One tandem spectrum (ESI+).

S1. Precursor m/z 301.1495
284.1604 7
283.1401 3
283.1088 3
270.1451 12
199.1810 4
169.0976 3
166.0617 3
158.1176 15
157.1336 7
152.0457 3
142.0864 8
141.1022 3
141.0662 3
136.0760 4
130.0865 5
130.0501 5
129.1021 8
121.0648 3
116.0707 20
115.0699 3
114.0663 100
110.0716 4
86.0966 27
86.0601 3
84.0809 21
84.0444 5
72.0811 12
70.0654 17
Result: Ion C12H21N4O5+, likely [M+H]+ of C12H20N4O5; structure open. This scan alone may not settle the call. It comes off at 85 s.
Annotated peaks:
158.1176: C8H16NO2+
157.1336: C8H17N2O+
142.0864: C7H12NO2+
130.0865: C6H12NO2+
130.0501: C5H8NO3+
129.1021: C6H13N2O+
114.0663: C4H8N3O+
86.0966: C5H12N+
84.0809: C5H10N+
84.0444: C4H6NO+
72.0811: C4H10N+
70.0654: C4H8N+

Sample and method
Organism or sample type: Mus musculus
Acquired on: Q Exactive
Preparation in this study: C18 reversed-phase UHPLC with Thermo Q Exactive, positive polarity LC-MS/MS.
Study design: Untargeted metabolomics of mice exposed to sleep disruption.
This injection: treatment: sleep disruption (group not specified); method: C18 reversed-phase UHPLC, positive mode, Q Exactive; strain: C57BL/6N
Data set: ONR MouseStudy
Repository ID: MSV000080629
